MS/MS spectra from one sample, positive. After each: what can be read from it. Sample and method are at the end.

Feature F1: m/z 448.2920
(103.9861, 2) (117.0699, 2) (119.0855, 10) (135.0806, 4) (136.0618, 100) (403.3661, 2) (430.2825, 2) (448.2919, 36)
Small ions: 119.0855 C9H11+. No confident formula. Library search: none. RT 3.9 min.

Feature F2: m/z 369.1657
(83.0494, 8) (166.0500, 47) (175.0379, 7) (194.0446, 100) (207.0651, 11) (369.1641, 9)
Ion formula probably C17H25N2O7+. RT 2.5 min.

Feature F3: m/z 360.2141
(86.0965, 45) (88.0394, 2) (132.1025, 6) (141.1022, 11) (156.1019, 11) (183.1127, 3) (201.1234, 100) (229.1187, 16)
[M+H]+ of C16H29N3O6; a weak lead is Leu-Asp-Ile, CCC(C)C(NC(=O)C(CC(=O)O)NC(=O)C(N)CC(C)C)C(=O)O or something close to it. RT 2.2 min.
Candidates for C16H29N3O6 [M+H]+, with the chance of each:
- Ile-Asp-Ile, CCC(C)C(N)C(=O)NC(CC(=O)O)C(=O)NC(C(=O)O)C(C)CC 13%
- Leu-Asp-Ile, CCC(C)C(NC(=O)C(CC(=O)O)NC(=O)C(N)CC(C)C)C(=O)O 8%
- Ile-Asp-Leu, CCC(C)C(N)C(=O)NC(CC(=O)O)C(=O)NC(CC(C)C)C(=O)O 6%
- Leu-Asp-Leu, CC(C)CC(N)C(=O)NC(CC(=O)O)C(=O)NC(CC(C)C)C(=O)O 6%
- none of these 67%

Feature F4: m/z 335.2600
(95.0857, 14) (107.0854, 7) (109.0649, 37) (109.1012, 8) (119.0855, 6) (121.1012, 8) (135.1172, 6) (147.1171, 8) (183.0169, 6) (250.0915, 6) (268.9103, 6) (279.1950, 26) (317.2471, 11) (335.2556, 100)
Small ions: 147.1171 C11H15+, 121.1012 C9H13+, 109.1012 C8H13+, 107.0854 C8H11+, 95.0857 C7H11+. Tentative formulas, best first: C21H35O3+ (82% of fragment height). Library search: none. RT 5.6 min.

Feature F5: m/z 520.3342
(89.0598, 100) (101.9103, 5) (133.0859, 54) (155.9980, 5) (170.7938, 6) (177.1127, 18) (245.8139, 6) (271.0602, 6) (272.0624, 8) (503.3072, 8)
Likely undecaethylene glycol, OCCOCCOCCOCCOCCOCCOCCOCCOCCOCCOCCO (C22H46O12, [M+NH4]+). RT 2.3 min.
Candidates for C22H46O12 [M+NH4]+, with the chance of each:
- undecaethylene glycol, OCCOCCOCCOCCOCCOCCOCCOCCOCCOCCOCCO 74%
- none of these 26%

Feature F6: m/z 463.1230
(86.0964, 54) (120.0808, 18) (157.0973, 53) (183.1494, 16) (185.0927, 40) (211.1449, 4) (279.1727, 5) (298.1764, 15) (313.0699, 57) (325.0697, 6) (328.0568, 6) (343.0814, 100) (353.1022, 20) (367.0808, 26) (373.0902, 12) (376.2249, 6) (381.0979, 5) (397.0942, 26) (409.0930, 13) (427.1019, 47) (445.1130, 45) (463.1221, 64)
Mass differences fit H2O to 445.1130, 2 H2O to 427.1019, 3 H2O to 409.0930. Small ions: 120.0808 C8H10N+, 86.0964 C5H12N+. Commonly read as 120.0808 (phenylalanine immonium), 86.0964 (leucine or isoleucine immonium), though other structures fit. No confident formula. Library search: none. RT 2.6 min.

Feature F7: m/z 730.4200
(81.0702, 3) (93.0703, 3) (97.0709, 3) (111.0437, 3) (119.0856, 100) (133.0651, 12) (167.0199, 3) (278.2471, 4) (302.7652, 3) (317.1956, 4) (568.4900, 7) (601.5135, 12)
Ion formula probably C40H60NO11+. RT 6.2 min.

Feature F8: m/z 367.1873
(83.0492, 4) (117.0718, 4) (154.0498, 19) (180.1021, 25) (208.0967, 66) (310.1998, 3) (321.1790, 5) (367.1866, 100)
Ion formula probably C18H27N2O6+. RT 2.9 min.

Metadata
Organism or sample type: Zea mays, Bacillus subtilis
Acquired on: Q-Exactive
Study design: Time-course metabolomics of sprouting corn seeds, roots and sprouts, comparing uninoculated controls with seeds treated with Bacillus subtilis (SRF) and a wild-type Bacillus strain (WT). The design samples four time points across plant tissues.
Preparation in this study: Plant tissue extracts analysed by untargeted LC-MS/MS on a Q-Exactive.
Time: time point T2
Material: root
Project: Corn Time Laps II
Tags: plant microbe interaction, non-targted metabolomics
